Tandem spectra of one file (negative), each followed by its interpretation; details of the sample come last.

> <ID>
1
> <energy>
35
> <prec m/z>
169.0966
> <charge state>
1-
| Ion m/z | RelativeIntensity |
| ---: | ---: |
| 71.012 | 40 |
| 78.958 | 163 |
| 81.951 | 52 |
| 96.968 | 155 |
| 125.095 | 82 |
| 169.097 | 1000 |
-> Ion formula probably C8H13N2O2-. This spectrum alone may not be enough to confirm it. RT = 11.0 min

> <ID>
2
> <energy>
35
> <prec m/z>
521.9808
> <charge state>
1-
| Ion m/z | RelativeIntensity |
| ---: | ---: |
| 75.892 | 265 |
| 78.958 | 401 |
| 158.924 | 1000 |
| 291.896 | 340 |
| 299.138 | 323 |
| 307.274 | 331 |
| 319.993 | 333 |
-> Likely formula C10H16N5O14P3 ([M-H]-, ion C10H15N5O14P3-). Much of the strong signal is not assigned to this ion. RT = 11.7 min

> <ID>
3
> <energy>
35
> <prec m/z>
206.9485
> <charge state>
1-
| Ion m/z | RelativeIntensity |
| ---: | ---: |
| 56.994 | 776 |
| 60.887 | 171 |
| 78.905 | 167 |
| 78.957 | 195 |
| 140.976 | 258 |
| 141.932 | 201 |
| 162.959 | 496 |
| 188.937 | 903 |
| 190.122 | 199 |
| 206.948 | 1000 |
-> Reads as inorganic or metal-containing ion. Confidence 0.80. RT = 11.8 min

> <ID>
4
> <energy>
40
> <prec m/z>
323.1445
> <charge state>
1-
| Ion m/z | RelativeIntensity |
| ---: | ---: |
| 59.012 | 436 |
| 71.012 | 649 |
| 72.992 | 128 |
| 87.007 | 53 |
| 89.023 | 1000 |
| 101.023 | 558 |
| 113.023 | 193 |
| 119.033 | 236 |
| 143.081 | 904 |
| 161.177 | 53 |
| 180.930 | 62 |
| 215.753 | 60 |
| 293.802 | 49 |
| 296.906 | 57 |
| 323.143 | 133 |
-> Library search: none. No formula scored well. Precursor loses C6H12O6 to 143.081. RT = 12.2 min

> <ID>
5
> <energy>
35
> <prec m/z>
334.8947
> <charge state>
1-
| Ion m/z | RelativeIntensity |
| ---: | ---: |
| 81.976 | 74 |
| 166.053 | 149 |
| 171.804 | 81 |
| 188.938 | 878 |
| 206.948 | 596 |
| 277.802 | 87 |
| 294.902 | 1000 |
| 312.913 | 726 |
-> Reads as inorganic or metal-containing ion. Confidence 0.80. RT = 13.3 min

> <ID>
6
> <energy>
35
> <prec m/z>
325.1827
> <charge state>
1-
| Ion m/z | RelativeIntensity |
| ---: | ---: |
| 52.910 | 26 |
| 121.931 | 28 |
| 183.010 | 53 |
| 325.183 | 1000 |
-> Ion formula C18H29O3S-; adduct and structure open. This scan alone may not settle the call. RT = 13.8 min

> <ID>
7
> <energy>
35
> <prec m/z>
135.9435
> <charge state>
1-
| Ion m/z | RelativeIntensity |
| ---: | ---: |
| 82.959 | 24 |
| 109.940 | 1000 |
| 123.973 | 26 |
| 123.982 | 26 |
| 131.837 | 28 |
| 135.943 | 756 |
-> Reads as inorganic or metal-containing ion. Confidence 0.65. RT = 14.1 min

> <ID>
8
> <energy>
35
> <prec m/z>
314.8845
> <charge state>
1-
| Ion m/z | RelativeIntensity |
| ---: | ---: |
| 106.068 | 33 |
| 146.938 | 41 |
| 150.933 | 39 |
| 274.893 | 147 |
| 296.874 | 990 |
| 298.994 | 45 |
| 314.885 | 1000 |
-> Reads as inorganic or metal-containing ion. Confidence 0.65. RT = 14.8 min

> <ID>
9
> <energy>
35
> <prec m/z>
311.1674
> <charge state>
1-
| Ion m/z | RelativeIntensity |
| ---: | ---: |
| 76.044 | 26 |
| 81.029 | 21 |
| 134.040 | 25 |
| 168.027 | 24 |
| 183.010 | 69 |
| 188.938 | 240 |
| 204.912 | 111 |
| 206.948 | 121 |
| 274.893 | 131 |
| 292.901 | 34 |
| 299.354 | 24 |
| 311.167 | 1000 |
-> Likely formula C17H28O3S ([M-H]-, ion C17H27O3S-). RT = 14.9 min

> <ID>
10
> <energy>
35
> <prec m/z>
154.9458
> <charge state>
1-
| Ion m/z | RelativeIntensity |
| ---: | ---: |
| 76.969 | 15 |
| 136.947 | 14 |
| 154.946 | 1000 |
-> Reads as inorganic or metal-containing ion. This scan alone may not settle the call. Confidence 0.78. RT = 15.5 min

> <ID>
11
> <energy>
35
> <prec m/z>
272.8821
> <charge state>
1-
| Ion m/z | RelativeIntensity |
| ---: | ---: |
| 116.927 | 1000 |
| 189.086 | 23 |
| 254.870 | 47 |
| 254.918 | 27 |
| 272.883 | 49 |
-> Reads as inorganic or metal-containing ion. This scan alone may not settle the call. Confidence 0.78. RT = 15.5 min

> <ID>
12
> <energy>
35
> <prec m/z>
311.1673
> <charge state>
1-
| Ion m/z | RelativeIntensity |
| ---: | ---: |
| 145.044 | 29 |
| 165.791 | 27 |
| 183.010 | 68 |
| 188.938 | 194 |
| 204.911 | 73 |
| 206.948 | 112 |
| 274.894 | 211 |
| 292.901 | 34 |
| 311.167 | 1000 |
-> Likely formula C17H28O3S ([M-H]-, ion C17H27O3S-). RT = 15.9 min

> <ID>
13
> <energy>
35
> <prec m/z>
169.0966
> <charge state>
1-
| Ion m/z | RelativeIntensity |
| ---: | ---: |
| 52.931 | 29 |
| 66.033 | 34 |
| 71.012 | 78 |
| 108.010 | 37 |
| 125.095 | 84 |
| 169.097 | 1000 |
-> Ion formula probably C8H13N2O2-. This spectrum alone may not be enough to confirm it. RT = 16.0 min

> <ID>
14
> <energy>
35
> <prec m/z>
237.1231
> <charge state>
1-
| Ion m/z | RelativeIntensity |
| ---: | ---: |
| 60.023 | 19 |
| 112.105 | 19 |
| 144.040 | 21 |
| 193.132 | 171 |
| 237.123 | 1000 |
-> Ion formula C12H17N2O3-; adduct and structure open. This scan alone may not settle the call. RT = 17.3 min

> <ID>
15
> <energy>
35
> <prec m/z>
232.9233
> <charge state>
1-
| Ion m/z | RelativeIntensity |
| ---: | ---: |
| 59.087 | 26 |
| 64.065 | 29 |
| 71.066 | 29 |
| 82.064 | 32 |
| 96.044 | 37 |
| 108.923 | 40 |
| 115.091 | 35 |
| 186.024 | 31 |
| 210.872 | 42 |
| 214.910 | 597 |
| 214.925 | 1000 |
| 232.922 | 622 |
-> Reads as inorganic or metal-containing ion. Confidence 0.65. The spectrum may be mixed. RT = 17.3 min

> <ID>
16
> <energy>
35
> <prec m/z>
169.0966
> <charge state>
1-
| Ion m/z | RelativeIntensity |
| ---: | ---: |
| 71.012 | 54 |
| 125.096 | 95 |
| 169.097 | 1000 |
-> Ion formula probably C8H13N2O2-. This scan alone may not settle the call. RT = 17.5 min

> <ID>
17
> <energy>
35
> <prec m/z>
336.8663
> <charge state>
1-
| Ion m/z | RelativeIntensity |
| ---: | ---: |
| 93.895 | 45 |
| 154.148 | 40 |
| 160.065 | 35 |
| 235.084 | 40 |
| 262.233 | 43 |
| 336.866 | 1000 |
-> Reads as inorganic or metal-containing ion. This scan alone may not settle the call. Confidence 0.78. RT = 17.6 min

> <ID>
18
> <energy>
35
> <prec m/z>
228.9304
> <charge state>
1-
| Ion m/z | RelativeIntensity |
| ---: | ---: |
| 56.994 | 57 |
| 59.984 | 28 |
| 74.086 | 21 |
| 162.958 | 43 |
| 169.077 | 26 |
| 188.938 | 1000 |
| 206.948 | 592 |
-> Reads as inorganic or metal-containing ion. Confidence 0.80. RT = 17.9 min

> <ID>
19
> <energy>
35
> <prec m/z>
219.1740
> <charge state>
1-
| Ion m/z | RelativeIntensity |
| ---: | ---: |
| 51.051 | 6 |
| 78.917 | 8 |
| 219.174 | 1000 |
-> Ion formula probably C15H23O-. This scan alone may not settle the call. RT = 18.5 min

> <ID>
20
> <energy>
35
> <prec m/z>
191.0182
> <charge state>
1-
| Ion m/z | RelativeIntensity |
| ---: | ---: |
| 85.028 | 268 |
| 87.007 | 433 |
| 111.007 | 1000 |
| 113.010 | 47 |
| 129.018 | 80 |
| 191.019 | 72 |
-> Ion formula C6H7O7-; adduct and structure open. This scan alone may not settle the call. Much of the strong signal is not assigned to this ion. RT = 18.7 min

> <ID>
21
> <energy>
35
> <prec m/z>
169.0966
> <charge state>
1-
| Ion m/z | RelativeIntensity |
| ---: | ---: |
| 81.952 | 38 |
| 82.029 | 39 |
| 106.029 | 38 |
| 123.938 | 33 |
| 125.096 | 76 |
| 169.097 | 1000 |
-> Ion formula C8H13N2O2-; adduct and structure open. This scan alone may not settle the call. RT = 19.2 min

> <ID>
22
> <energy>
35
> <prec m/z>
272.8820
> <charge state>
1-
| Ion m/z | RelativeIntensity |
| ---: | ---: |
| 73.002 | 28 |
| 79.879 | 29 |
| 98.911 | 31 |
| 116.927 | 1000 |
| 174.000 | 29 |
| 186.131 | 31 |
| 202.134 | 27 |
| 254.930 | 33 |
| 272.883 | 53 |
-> Reads as inorganic or metal-containing ion. Confidence 0.65. RT = 19.5 min

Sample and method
Sample origin: Mus musculus
MS platform: Thermo Q Exactive Orbitrap
Preparation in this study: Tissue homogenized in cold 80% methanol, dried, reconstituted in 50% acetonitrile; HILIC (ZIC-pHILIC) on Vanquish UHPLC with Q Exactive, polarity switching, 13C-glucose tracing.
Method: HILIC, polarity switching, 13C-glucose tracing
Genotype: Akita (diabetic dam)
Material: placenta
This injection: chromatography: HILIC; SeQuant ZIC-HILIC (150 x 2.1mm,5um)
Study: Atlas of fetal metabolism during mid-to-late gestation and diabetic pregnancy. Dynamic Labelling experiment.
